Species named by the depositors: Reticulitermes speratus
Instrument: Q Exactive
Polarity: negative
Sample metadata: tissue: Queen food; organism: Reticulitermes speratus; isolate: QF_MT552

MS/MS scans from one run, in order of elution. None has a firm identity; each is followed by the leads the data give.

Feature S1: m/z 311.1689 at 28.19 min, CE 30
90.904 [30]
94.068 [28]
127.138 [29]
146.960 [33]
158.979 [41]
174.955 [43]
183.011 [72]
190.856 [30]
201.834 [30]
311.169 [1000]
Ion formula probably C17H27O3S-. This spectrum alone may not be enough to confirm it.

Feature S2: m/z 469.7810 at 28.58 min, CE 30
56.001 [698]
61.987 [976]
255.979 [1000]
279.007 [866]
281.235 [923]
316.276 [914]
Reads as inorganic or metal-containing ion. A better scan would help confirm this. The spectrum may be mixed.

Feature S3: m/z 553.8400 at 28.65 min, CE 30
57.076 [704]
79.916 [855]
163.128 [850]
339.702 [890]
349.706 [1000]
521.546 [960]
Reads as inorganic or metal-containing ion.

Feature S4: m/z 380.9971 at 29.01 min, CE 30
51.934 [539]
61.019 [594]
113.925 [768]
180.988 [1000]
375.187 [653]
Reads as inorganic or metal-containing ion.

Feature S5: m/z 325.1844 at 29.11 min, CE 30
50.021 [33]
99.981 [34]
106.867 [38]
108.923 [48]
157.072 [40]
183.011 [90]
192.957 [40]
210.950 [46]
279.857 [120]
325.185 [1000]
Ion formula probably C18H29O3S-. This spectrum alone may not be enough to confirm it.

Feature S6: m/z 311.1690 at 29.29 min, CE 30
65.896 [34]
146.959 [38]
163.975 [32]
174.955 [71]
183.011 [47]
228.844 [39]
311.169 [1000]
Ion formula probably C17H27O3S-. This spectrum alone may not be enough to confirm it.

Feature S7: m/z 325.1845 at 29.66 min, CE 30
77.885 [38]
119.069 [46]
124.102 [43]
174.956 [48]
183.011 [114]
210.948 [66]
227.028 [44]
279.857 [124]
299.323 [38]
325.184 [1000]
Ion formula probably C18H29O3S-. This spectrum alone may not be enough to confirm it.

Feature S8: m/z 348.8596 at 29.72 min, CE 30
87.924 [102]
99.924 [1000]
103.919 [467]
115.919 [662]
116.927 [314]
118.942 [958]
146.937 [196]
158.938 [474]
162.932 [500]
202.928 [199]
Reads as inorganic or metal-containing ion.

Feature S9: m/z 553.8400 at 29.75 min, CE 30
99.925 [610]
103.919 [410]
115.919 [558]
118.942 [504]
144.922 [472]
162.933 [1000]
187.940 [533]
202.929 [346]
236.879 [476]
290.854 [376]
Reads as inorganic or metal-containing ion.

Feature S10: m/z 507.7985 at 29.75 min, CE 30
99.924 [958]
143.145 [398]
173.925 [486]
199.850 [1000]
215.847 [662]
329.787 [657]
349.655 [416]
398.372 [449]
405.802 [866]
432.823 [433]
Reads as inorganic or metal-containing ion.

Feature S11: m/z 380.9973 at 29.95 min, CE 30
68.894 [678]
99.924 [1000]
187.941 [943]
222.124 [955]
Reads as inorganic or metal-containing ion.

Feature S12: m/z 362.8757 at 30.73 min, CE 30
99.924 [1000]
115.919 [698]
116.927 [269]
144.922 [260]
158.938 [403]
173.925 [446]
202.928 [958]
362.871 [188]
Reads as inorganic or metal-containing ion.

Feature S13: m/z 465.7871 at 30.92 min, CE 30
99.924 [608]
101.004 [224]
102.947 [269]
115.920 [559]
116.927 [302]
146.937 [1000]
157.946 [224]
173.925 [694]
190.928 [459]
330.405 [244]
Reads as inorganic or metal-containing ion.

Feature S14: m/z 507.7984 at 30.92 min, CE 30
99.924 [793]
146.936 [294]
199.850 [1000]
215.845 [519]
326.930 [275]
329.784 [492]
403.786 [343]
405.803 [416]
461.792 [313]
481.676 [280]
Reads as inorganic or metal-containing ion.

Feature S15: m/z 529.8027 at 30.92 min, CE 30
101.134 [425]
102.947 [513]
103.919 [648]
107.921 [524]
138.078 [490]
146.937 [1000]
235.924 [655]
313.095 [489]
Reads as inorganic or metal-containing ion.

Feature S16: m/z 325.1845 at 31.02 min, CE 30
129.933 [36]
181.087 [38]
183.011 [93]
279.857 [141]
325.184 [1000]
Ion formula probably C18H29O3S-. A better scan would help confirm this.

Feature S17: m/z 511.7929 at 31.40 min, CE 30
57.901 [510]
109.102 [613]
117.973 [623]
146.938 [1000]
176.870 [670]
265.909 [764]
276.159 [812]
Reads as inorganic or metal-containing ion.

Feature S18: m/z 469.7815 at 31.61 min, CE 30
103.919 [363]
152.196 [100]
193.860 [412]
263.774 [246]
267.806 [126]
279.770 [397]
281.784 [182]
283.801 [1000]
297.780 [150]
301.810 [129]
Reads as inorganic or metal-containing ion.

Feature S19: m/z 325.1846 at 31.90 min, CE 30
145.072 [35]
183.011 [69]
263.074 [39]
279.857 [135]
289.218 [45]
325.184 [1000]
Ion formula probably C18H29O3S-. A better scan would help confirm this.

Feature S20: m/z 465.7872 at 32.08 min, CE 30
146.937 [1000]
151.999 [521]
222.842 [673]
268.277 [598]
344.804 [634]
Reads as inorganic or metal-containing ion.

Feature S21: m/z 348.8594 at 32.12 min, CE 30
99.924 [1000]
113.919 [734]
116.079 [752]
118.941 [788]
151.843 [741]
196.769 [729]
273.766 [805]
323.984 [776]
Reads as inorganic or metal-containing ion.

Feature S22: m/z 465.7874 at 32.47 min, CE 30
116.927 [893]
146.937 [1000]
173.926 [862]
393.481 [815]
Reads as inorganic or metal-containing ion.

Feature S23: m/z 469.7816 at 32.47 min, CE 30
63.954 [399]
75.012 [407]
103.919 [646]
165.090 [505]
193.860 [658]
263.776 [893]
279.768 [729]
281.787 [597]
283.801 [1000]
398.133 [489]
Reads as inorganic or metal-containing ion.

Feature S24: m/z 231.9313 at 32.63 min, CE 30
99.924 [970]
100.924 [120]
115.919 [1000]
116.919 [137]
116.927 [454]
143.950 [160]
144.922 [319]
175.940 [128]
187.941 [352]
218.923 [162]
Reads as inorganic or metal-containing ion.

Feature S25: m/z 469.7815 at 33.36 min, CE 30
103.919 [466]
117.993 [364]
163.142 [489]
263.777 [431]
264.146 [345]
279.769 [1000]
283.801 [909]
Reads as inorganic or metal-containing ion.

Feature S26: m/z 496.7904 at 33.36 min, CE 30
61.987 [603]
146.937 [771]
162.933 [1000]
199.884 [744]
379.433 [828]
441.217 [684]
Reads as inorganic or metal-containing ion.

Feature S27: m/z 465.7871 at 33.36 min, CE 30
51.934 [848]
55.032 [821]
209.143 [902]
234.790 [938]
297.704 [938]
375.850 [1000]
Reads as inorganic or metal-containing ion.

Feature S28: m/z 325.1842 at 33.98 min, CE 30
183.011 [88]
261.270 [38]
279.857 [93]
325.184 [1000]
Ion formula probably C18H29O3S-. A better scan would help confirm this.

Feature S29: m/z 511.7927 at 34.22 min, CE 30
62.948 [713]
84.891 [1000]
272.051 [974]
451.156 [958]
Reads as inorganic or metal-containing ion. A better scan would help confirm this.

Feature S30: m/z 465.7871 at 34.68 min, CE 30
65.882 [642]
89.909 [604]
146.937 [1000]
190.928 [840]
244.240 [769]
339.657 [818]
Reads as inorganic or metal-containing ion.
